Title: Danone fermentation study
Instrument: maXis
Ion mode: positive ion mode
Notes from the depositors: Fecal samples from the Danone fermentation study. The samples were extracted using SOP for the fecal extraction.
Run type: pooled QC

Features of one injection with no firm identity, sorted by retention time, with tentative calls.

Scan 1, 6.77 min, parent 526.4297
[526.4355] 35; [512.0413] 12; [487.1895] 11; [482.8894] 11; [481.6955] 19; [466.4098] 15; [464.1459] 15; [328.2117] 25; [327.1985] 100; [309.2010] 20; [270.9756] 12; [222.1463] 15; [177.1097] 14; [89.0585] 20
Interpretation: Best ion formula, uncertain: C27H60NO8+. This scan alone may not settle the call.

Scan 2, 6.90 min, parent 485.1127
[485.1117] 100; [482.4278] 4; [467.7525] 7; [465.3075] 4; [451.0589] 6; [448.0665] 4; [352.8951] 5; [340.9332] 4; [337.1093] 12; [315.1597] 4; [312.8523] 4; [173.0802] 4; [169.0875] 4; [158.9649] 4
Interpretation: Best ion formula, uncertain: C23H21F3N2NaO3S+. This ion alone may not settle the call.

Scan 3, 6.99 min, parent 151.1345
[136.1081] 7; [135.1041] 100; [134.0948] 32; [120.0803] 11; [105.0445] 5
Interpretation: No annotation.

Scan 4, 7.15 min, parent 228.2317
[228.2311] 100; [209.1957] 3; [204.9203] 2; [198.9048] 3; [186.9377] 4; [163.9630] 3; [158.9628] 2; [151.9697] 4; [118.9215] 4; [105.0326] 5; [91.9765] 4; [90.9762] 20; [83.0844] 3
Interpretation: The ion is C14H30NO+. This scan alone may not settle the call.

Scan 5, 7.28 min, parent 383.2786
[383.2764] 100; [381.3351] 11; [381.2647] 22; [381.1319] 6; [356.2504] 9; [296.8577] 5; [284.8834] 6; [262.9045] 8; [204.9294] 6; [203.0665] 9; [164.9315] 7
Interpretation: Best ion formula, uncertain: C22H39O5+.

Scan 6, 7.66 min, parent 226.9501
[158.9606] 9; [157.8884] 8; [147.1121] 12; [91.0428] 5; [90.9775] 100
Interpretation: Likely inorganic or metal-containing ion. Confidence 0.65.

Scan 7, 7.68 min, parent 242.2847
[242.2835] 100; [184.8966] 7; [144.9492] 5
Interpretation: Best ion formula, uncertain: C16H36N+. This scan alone may not settle the call.

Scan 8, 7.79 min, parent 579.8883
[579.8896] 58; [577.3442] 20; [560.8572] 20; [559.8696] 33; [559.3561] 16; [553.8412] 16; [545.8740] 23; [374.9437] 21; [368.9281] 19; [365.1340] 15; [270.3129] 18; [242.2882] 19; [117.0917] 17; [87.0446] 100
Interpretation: Low-mass fragments fit 117.0917 C6H13O2+, 87.0446 C4H7O2+.

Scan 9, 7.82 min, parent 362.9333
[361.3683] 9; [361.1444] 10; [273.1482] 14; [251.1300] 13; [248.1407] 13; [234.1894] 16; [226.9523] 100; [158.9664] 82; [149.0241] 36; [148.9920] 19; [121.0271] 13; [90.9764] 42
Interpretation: Likely inorganic or metal-containing ion. Confidence 0.80.

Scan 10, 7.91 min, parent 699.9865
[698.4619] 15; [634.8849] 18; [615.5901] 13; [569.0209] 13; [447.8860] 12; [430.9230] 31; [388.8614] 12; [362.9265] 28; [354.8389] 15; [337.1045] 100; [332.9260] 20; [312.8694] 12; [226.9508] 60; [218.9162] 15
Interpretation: Likely inorganic or metal-containing ion. Confidence 0.65.

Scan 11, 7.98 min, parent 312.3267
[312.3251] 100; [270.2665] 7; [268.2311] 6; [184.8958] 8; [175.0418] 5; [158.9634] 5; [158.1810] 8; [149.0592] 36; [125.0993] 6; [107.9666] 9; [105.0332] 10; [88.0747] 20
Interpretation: The ion is C20H42NO+. This scan alone may not settle the call.

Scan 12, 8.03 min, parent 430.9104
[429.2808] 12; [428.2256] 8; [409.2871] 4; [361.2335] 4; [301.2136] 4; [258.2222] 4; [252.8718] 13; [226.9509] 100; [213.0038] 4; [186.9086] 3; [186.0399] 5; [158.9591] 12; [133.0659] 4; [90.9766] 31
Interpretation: Likely inorganic or metal-containing ion. Confidence 0.80.

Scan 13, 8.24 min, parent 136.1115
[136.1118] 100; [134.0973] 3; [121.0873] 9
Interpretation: Best ion formula, uncertain: C9H14N+. This scan alone may not settle the call.

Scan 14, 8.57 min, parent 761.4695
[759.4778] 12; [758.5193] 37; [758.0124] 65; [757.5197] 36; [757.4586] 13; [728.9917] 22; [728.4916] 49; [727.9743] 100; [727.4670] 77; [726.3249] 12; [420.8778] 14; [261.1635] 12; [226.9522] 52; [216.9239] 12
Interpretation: Unknown.

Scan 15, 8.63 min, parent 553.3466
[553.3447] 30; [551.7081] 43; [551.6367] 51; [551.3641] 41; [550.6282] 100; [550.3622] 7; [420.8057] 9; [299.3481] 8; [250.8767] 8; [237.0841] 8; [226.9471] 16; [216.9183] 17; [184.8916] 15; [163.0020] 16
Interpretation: No confident match or formula.

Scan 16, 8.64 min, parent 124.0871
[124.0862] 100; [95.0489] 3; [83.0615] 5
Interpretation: Best ion formula, uncertain: C6H10N3+. This scan alone may not settle the call.

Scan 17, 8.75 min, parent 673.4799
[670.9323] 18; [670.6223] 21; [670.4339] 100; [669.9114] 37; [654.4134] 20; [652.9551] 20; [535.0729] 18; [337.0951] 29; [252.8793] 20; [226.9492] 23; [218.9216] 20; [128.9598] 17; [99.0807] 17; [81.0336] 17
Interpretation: Low-mass fragments fit 99.0807 C6H11O+, 81.0336 C5H5O+.

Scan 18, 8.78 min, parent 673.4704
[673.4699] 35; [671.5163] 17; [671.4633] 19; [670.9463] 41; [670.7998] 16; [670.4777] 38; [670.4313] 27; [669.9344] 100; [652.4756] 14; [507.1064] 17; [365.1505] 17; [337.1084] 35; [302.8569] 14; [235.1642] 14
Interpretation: Best ion formula, uncertain: C40H65O8+. This scan alone may not settle the call. Much of the strong signal is not assigned to this ion.

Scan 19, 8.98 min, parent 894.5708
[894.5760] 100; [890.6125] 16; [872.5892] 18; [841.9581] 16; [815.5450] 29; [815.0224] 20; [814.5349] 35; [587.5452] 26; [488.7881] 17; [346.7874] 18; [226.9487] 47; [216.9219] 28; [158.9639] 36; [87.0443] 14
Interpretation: Low-mass fragments fit 87.0443 C4H7O2+.

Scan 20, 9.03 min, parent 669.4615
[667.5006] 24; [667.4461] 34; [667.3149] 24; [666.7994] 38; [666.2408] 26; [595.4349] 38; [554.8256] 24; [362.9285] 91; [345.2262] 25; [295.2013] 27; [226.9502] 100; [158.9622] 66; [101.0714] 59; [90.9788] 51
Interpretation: Low-mass fragments fit 101.0714 C4H9N2O+.

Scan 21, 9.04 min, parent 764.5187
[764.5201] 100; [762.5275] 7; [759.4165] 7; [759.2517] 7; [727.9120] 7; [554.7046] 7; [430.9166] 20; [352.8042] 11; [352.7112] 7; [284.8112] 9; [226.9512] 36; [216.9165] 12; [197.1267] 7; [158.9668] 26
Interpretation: Best ion formula, uncertain: C43H75NO8P+. This scan alone may not settle the call.

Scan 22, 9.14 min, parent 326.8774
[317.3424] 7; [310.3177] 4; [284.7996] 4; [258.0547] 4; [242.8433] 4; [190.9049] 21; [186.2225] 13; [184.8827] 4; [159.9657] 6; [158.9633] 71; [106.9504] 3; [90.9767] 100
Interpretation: Probably not a sample metabolite as such: salt cluster ion, C2H6O6Cl2Na4K+. Confidence 0.97.

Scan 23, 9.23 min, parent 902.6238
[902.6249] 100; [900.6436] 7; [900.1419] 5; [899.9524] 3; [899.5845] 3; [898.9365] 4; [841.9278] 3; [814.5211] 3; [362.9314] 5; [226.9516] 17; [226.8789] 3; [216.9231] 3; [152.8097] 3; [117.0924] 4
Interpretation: No annotation.

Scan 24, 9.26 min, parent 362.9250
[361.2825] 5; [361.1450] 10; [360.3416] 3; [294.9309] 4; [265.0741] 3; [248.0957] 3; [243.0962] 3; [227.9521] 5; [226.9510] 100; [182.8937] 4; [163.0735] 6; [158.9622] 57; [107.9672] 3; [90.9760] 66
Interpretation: Likely inorganic or metal-containing ion. Confidence 0.80.

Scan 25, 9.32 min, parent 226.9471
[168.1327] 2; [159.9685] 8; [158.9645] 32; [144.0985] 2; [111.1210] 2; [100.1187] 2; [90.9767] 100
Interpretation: Likely inorganic or metal-containing ion. This scan alone may not settle the call. Confidence 0.57.

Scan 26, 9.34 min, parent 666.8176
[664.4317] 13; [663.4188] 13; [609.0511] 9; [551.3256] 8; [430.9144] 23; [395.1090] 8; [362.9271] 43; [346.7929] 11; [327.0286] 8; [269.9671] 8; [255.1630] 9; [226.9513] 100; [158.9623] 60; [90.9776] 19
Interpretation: Likely inorganic or metal-containing ion. Confidence 0.65.

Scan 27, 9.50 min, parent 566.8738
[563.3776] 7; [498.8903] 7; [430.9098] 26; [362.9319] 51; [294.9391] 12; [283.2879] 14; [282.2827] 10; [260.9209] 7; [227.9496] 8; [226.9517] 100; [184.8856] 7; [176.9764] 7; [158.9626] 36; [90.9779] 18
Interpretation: Likely inorganic or metal-containing ion. Confidence 0.80.

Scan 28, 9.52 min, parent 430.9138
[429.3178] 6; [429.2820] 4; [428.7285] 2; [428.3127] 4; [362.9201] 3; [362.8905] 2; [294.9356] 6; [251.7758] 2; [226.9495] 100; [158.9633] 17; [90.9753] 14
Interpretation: Likely inorganic or metal-containing ion. Confidence 0.80.

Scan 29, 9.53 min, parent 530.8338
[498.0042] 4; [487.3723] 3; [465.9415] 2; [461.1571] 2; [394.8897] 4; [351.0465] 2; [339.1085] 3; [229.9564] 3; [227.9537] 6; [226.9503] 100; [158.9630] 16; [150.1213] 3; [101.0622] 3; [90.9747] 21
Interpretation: Likely inorganic or metal-containing ion. Confidence 0.80.
